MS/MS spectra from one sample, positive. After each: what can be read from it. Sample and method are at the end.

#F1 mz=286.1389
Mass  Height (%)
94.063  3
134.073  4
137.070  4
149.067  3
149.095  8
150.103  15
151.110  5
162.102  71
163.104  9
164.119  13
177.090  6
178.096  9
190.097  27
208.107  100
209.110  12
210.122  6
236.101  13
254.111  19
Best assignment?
Ranked ion formulas (unconfirmed): C12H20N3O5+ (score 0.47, explains 84%). Fragments with one fitting formula: 162.102 C9H12N3+. Retention 0.6 min.

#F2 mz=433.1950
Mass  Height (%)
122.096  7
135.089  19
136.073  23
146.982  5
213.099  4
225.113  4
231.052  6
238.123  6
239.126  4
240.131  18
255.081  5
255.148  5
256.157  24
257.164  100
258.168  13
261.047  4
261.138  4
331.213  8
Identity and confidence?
Mass differences fit C6H8O6 to 257.164. Fragments with one fitting formula: 122.096 C8H12N+. Retention 2.4 min.

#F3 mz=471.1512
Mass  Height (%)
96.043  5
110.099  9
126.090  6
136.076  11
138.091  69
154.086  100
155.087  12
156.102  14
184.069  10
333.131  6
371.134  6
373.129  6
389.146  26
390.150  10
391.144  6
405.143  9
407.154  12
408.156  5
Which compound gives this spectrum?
Fragments with one fitting formula: 156.102 C8H14NO2+, 154.086 C8H12NO2+, 138.091 C8H12NO+. Retention 2.6 min.

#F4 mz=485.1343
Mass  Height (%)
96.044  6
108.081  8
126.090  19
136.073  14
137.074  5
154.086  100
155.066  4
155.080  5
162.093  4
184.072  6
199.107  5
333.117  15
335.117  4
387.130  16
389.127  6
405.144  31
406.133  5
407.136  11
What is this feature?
Fragments with one fitting formula: 154.086 C8H12NO2+, 108.081 C7H10N+, 96.044 C5H6NO+. Retention 2.6 min.

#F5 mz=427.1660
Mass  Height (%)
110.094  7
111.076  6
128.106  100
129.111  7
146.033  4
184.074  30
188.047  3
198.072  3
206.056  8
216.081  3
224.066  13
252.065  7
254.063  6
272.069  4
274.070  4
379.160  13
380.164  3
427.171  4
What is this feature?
Peaks explained: 379.160 C16H28ClN2O6+, 128.106 C7H14NO+. Ion C17H32ClN2O6S+, likely [M+H]+ of C17H31ClN2O6S; structure open. Retention 2.8 min.
Chance of each structure for C17H31ClN2O6S [M+H]+: CSC1OC(C(NC(=O)C2CCC(CO)CCN2)C(C)Cl)C(O)C(O)C1O (0.14); CSC1OC(C(NC(=O)C2CC(CCO)CCN2)C(C)Cl)C(O)C(O)C1O (in silico) (0.04); CSC1OC(C(NC(=O)C2CC(CCCO)CN2)C(C)Cl)C(O)C(O)C1O (in silico) (0.04); none of these (0.78)

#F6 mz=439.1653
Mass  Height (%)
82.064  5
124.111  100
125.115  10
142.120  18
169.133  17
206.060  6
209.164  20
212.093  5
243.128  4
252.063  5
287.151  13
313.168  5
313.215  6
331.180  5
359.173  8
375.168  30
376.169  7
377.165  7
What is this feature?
Fragments with one fitting formula: 169.133 C9H17N2O+, 124.111 C8H14N+. Retention 2.9 min.

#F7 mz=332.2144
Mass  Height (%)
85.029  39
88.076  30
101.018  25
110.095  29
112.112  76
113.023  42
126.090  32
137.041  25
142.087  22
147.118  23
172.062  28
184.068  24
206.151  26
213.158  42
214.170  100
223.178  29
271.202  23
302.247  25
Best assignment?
Fragments with one fitting formula: 113.023 C5H5O3+, 88.076 C4H10NO+. Retention 3.0 min.

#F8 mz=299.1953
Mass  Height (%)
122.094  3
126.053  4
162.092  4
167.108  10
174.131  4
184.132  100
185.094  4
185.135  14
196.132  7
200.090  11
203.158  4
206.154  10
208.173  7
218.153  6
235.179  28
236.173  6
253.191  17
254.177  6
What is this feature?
Fragments: 253.191 C14H25N2O2+, 235.179 C14H23N2O+, 218.153 C14H20NO+, 196.132 C11H18NO2+, 184.132 C10H18NO2+. Ion C15H27N2O4+, likely [M+H]+ of C15H26N2O4; structure open. Class: Carboxylic acids and derivatives. Retention 3.6 min.

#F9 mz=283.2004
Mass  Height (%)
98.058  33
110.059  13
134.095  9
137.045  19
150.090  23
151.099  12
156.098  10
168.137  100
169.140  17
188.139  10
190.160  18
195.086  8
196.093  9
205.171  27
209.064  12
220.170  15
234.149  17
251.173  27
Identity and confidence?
Mass differences fit CH4O to 251.173. Fragments with one fitting formula: 134.095 C9H12N+. Retention 3.7 min.

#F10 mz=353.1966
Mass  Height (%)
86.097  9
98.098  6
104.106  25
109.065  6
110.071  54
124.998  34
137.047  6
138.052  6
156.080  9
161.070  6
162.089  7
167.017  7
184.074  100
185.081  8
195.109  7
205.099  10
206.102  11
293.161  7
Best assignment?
Fragments with one fitting formula: 156.080 C11H10N+, 110.071 C5H8N3+, 104.106 C5H14NO+. Commonly read as 110.071 (histidine immonium), 104.106 (choline), though other structures fit. Retention 3.7 min.

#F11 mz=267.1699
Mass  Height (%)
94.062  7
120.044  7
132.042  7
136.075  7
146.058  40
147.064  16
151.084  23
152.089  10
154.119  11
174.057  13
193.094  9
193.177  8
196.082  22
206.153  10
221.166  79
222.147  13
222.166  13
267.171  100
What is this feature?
Not annotated. Retention 3.7 min.

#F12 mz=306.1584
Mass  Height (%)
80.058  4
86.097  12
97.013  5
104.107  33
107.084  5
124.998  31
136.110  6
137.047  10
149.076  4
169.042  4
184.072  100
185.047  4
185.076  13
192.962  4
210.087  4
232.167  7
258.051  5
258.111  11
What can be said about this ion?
Fragments with one fitting formula: 104.107 C5H14NO+, 86.097 C5H12N+. Commonly read as 104.107 (choline), though other structures fit. Retention 3.9 min.

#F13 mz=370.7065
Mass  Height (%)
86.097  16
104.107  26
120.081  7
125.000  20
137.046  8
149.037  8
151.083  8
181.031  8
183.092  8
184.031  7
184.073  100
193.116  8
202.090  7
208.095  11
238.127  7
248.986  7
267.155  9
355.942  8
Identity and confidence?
Fragments with one fitting formula: 120.081 C8H10N+, 104.107 C5H14NO+. Commonly read as 104.107 (choline), though other structures fit. Retention 3.9 min.

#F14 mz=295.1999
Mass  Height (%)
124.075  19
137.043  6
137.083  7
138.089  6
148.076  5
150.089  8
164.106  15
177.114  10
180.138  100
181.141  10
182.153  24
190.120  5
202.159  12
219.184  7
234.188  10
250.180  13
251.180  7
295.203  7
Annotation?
Fragment formulas: 182.153 C11H20NO+, 180.138 C11H18NO+, 124.075 C7H10NO+. Ion formula probably C16H27N2O3+. Retention 4.2 min.
Chance of each structure for C16H26N2O3 [M+H]+: O=C1CCCC2C3CCCN4CCCC(C34)C(C(O)O)N12 (0.06); CCCCC12CN(C(C)=O)CC(C)(CN(C(C)=O)C1)C2=O (0.05); none of these (0.89)

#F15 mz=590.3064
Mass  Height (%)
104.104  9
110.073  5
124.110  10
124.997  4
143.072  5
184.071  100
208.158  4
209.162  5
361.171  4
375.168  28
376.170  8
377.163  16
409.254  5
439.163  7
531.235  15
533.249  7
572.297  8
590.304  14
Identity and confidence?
Main product ions: 572.297 C28H47NO9P+, 533.249 C25H42O10P+, 531.235 C25H40O10P+. Ion formula probably C28H49NO10P+. Retention 4.2 min.

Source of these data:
Organism: Homo sapiens
Instrument: maXis
Material: plasma
Dataset: S aureus infection biomarkers
Accession: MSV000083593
